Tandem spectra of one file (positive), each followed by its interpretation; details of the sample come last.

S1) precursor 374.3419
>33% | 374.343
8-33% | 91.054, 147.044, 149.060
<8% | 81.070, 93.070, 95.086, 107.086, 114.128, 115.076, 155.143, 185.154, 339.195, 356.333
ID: Likely formula C25H43NO ([M+H]+, ion C25H44NO+). This scan alone may not settle the call. (p = 0.80). tR 590 s.
Assigned peaks: 81.070 C6H9+; 91.054 C7H7+; 93.070 C7H9+; 95.086 C7H11+; 107.086 C8H11+; 114.128 C7H16N+; 155.143 C10H19O+; 374.343 C25H44NO+ (precursor)

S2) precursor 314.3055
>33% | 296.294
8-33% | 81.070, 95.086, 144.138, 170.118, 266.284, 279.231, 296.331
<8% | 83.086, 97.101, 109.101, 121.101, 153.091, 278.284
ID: Tentatively the lipid SPB 19:1;O2 (C19H39NO2, [M+H]+). (p = 0.53). tR 591 s.
Assigned peaks: 81.070 C6H9+; 83.086 C6H11+; 95.086 C7H11+; 97.101 C7H13+; 109.101 C8H13+; 121.101 C9H13+; 144.138 C8H18NO+; 266.284 C18H36N+; 278.284 C19H36N+; 296.294 C19H38NO+

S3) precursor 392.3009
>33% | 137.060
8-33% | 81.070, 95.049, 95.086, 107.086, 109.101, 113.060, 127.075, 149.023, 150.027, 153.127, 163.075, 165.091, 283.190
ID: Formula candidates: C20H42NO6+, score 0.69. Under C20H42NO6+: main product ions: 165.091 C10H13O2+, 163.075 C10H11O2+, 153.127 C10H17O+, 137.060 C8H9O2+, 127.075 C7H11O2+, 113.060 C6H9O2+, 109.101 C8H13+, 107.086 C8H11+, 95.086 C7H11+, 95.049 C6H7O+, 81.070 C6H9+. tR 593 s.

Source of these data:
Source given for the study: environmental samples
Acquired on: Q Exactive
Study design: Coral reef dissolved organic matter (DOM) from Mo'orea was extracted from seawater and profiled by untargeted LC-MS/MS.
Run details: method: Q Exactive LC-MS/MS, PPL extract; material: seawater DOM (PPL extract); setting: coral reef, Mo'orea
Study: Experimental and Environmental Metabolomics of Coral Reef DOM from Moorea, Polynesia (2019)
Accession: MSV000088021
